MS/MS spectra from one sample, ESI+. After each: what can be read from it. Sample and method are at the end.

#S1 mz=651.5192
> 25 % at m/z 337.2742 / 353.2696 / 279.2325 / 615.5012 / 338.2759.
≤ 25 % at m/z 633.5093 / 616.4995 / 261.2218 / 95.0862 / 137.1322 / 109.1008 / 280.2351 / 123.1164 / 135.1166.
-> Best ion formula, uncertain: C39H71O7+. Observed at 10.0 min.
Peak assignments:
95.0862 C7H11+
109.1008 C8H13+
123.1164 C9H15+
135.1166 C10H15+
137.1322 C10H17+
261.2218 C18H29O+
279.2325 C18H31O2+
337.2742 C21H37O3+
353.2696 C21H37O4+
633.5093 C39H69O6+ (loss of H2O)

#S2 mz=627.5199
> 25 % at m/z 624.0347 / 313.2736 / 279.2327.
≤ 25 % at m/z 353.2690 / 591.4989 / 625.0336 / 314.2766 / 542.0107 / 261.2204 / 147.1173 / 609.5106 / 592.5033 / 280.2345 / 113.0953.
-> Ion formula C37H71O7+; adduct and structure open. Confidence 0.99. Observed at 10.3 min.
Peak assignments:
113.0953 C7H13O+
147.1173 C11H15+
261.2204 C18H29O+
279.2327 C18H31O2+
313.2736 C19H37O3+
353.2690 C21H37O4+
591.4989 C37H67O5+ (loss of 2 H2O)
609.5106 C37H69O6+ (loss of H2O)

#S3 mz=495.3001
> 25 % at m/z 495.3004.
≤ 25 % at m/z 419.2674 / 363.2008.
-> C29H45NaO3P+; most likely C29H45O3P as [M+Na]+. No structure assigned. Class: Benzene and substituted derivatives. This ion alone may not settle the call. Confidence 0.88. Observed at 9.8 min.
Peak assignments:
419.2674 C23H41NaO3P+ (loss of C6H4)
495.3004 C29H45NaO3P+ precursor

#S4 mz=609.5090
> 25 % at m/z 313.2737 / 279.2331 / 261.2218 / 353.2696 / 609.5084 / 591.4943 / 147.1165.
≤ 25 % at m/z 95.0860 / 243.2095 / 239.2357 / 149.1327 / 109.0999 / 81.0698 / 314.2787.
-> Best ion formula, uncertain: C37H69O6+. Observed at 10.3 min.
Peak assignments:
81.0698 C6H9+
95.0860 C7H11+
147.1165 C11H15+
149.1327 C11H17+
261.2218 C18H29O+
313.2737 C19H37O3+
353.2696 C21H37O4+
609.5084 C37H69O6+ precursor

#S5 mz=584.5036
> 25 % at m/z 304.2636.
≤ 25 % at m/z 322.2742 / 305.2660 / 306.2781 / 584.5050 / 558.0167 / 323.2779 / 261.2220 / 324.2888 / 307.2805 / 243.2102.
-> C38H66NO3+; most likely C38H65NO3 as [M+H]+. No structure assigned. Confidence 0.80. Observed at 10.2 min.
Peak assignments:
304.2636 C20H34NO+
306.2781 C20H36NO+
322.2742 C20H36NO2+
584.5050 C38H66NO3+ precursor
Ranked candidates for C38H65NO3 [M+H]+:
CCC=CCC=CCC=CCCCCCCCC(=O)NCCOC(=O)CCCCCCCC=CCC=CCCCCC (in silico), p=0.11
something else, p=0.89

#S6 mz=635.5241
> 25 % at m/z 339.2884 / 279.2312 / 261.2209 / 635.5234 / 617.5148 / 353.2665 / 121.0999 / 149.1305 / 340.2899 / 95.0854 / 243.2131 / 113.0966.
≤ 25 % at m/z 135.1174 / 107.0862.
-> Best ion formula, uncertain: C39H71O6+. Observed at 10.4 min.
Peak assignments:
95.0854 C7H11+
107.0862 C8H11+
113.0966 C7H13O+
135.1174 C10H15+
261.2209 C18H29O+
279.2312 C18H31O2+
339.2884 C21H39O3+
617.5148 C39H69O5+ (loss of H2O)
635.5234 C39H71O6+ precursor

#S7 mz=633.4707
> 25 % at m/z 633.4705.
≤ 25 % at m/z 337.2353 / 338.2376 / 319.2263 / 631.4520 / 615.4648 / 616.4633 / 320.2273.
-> C36H66NaO7+; most likely C36H66O7 as [M+Na]+. No structure assigned. Confidence 0.71. Observed at 8.6 min.
Peak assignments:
319.2263 C20H31O3+
337.2353 C18H34NaO4+
633.4705 C36H66NaO7+ precursor
Ranked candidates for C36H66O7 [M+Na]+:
CCCCCC=CCC(O)C(O)CCCCCCCC(=O)OC(CCCCCCCC(=O)O)C(O)CC=CCCCCC (in silico), p=0.06
CCCCCC=CCC(O)C(O)CCCCCCCC(=O)OC(CC=CCCCCC)C(O)CCCCCCCC(=O)O (in silico), p=0.03
CCCCCCC(O)CC=CCCCCCCC(O)C(=O)OC(CCCCCCC=CCC(O)CCCCCC)C(=O)O (in silico), p=0.03
something else, p=0.88

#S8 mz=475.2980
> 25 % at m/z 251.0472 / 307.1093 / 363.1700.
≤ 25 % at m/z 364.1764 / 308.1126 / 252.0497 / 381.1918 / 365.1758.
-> C28H44O4P+; most likely C28H43O4P as [M+H]+. No structure assigned. Confidence 0.90. Observed at 8.2 min.
Peak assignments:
251.0472 C12H12O4P+
307.1093 C16H20O4P+ (loss of C12H24)
Ranked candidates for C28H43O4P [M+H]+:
bis(2,4-ditert-butylphenyl) hydrogen phosphate, CC(C)(C)c1ccc(OP(=O)(O)Oc2ccc(C(C)(C)C)cc2C(C)(C)C)c(C(C)(C)C)c1, p=0.30
bis(2,6-ditert-butylphenyl) hydrogen phosphate, CC(C)(C)c1cccc(C(C)(C)C)c1OP(=O)(O)Oc1c(C(C)(C)C)cccc1C(C)(C)C, p=0.07
CC(C)(C)CC(C)(C)c1ccc(OP(=O)(O)Oc2ccc(C(C)(C)CC(C)(C)C)cc2)cc1, p=0.04
bis(3,5-ditert-butylphenyl) hydrogen phosphate, CC(C)(C)c1cc(OP(=O)(O)Oc2cc(C(C)(C)C)cc(C(C)(C)C)c2)cc(C(C)(C)C)c1, p=0.03
something else, p=0.56

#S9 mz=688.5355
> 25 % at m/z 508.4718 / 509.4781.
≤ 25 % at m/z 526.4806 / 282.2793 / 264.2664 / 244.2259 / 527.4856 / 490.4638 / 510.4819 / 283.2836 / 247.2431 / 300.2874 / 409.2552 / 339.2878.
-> A weak lead: HexCer 32:1;O3, C38H73NO9, [M+H]+. Confidence 0.55. Observed at 9.5 min.
Peak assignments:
247.2431 C18H31+
282.2793 C18H36NO+
490.4638 C32H60NO2+ (loss of C6H14O7)
508.4718 C32H62NO3+ (loss of C6H12O6)

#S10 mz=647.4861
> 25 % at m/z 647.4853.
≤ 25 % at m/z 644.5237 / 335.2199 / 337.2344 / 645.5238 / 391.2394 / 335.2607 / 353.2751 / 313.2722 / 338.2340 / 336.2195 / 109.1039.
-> Best ion formula, uncertain: C37H68NaO7+. This scan alone may not settle the call. Observed at 10.1 min.

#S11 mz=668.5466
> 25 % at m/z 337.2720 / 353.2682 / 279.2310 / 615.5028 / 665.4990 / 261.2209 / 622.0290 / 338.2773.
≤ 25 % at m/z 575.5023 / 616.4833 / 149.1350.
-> Best ion formula, uncertain: C39H74NO7+. Observed at 10.1 min.

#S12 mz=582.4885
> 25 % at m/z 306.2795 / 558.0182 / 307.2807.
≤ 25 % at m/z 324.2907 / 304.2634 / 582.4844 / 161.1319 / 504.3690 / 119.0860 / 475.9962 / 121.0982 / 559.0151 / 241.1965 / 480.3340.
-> Best ion formula, uncertain: C38H64NO3+. Confidence 0.76. Observed at 9.9 min.
Peak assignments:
119.0860 C9H11+
161.1319 C12H17+
304.2634 C20H34NO+
306.2795 C20H36NO+
324.2907 C20H38NO2+
582.4844 C38H64NO3+ precursor

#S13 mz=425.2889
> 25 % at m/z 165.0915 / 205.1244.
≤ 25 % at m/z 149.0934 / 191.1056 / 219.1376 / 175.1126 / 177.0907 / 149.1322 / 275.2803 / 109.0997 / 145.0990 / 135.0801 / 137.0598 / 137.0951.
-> By mass alone: 165.0915 C10H13O2+, 149.1322 C11H17+. Observed at 10.0 min.

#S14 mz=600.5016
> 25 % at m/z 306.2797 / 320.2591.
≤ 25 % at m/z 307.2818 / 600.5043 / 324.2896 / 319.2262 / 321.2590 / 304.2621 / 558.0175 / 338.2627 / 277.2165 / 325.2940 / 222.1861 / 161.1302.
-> Best ion formula, uncertain: C38H66NO4+. This ion alone may not settle the call. Confidence 0.56. Observed at 10.3 min.
Peak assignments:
304.2621 C20H34NO+
306.2797 C20H36NO+
319.2262 C20H31O3+
320.2591 C20H34NO2+
321.2590 C24H33+
324.2896 C20H38NO2+
600.5043 C38H66NO4+ precursor

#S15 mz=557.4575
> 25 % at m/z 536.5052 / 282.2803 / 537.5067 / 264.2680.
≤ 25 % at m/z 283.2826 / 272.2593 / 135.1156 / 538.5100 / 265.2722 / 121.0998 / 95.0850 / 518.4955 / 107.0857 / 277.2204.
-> Best ion formula, uncertain: C36H61O4+. Much of the strong signal is not assigned to this ion. Observed at 10.1 min.

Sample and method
Source given for the study: food metagenome
MS platform: maXis
Preparation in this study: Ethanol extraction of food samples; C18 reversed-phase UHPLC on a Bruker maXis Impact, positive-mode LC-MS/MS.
Sample: method: C18 RP-UHPLC, positive mode, maXis Impact; material: semolina flour; extract: ethanol; food group: Wheat_rolled_cooked_NS_as_to_fat_added_in_cooking
Dataset: GFOP - Food - Plate15 grain
Accession: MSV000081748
